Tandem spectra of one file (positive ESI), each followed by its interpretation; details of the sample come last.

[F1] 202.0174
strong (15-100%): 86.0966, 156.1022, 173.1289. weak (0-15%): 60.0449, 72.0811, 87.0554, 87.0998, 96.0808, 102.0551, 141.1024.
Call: Small ions: 60.0449 C2H6NO+. No confident formula. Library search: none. Retention 2.2 min.

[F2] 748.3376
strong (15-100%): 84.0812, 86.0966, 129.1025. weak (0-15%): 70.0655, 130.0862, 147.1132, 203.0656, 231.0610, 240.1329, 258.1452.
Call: Small ions: 147.1132 C6H15N2O2+, 130.0862 C6H12NO2+, 129.1025 C6H13N2O+, 86.0966 C5H12N+, 84.0812 C5H10N+, 70.0655 C4H8N+. No confident formula. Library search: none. Retention 2.2 min.

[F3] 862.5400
strong (15-100%): 70.0654 [C4H8N+], 72.0812 [C4H10N+], 84.0446 [C4H6NO+], 84.0810 [C5H10N+], 86.0965 [C5H12N+], 120.0808 [C8H10N+], 129.1021 [C6H13N2O+], 136.0759 [C8H10NO+], 453.2589, 454.2635.
Call: Likely formula C42H71N9O10 ([M+H]+, ion C42H72N9O10+). (p = 0.75). Retention 4.5 min.

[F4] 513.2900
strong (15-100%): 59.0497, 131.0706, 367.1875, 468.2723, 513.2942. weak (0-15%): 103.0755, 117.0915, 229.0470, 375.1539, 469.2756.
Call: Small ions: 131.0706 C6H11O3+, 117.0915 C6H13O2+, 103.0755 C5H11O2+, 59.0497 C3H7O+. No confident formula. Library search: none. Retention 4.5 min.

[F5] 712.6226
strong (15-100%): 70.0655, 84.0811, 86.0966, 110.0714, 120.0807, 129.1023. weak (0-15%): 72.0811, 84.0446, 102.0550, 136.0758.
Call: Small ions: 136.0758 C8H10NO+, 129.1023 C6H13N2O+, 120.0807 C8H10N+, 110.0714 C5H8N3+, 102.0550 C4H8NO2+, 86.0966 C5H12N+, 84.0811 C5H10N+, 84.0446 C4H6NO+, 72.0811 C4H10N+, 70.0655 C4H8N+. No confident formula. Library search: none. Retention 4.6 min.

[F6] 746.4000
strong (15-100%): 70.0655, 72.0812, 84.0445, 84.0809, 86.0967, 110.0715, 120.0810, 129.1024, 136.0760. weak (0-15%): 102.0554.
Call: Small ions: 136.0760 C8H10NO+, 129.1024 C6H13N2O+, 120.0810 C8H10N+, 110.0715 C5H8N3+, 102.0554 C4H8NO2+, 86.0967 C5H12N+, 84.0809 C5H10N+, 84.0445 C4H6NO+, 72.0812 C4H10N+, 70.0655 C4H8N+. No confident formula. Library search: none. Retention 4.7 min.

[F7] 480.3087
strong (15-100%): 184.0735 [C5H15NO4P+]. weak (0-15%): 60.0813, 86.0967 [C5H12N+], 104.1075, 125.0000 [C2H6O4P+], 126.0220, 209.1322, 227.1434, 337.2531, 462.2644.
Call: A weak lead: LPC 15:1, C23H46NO7P, [M+H]+. (p = 0.54). Retention 5.4 min.

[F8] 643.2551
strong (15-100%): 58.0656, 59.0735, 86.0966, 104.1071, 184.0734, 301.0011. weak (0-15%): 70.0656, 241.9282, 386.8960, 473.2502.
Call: Small ions: 104.1071 C5H14NO+, 86.0966 C5H12N+, 70.0656 C4H8N+, 58.0656 C3H8N+. No confident formula. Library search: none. Retention 6.0 min.

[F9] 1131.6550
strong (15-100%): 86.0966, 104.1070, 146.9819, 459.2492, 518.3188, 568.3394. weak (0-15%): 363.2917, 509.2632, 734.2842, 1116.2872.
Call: Small ions: 104.1070 C5H14NO+, 86.0966 C5H12N+. No confident formula. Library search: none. Retention 6.1 min.

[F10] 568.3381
strong (15-100%): 86.0966 [C5H12N+], 104.1071 [C5H14NO+], 146.9819 [C2H5NaO4P+], 184.0733, 509.2653 [C25H43NaO7P+ (loss of C3H9N)]. weak (0-15%): 67.0544, 95.0858 [C7H11+], 363.2877 [C21H40NaO3+], 508.2461, 568.3370 [C28H52NNaO7P+ precursor].
Call: Tentative composition C28H52NNaO7P+. Class: Glycerophospholipids. (p = 0.77). Retention 7.5 min.

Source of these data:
Organism: Mus musculus
Mass spectrometer: Q Exactive
This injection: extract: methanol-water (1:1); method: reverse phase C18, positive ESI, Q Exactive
Data set: ABX 3D Mouse Plates 1-16
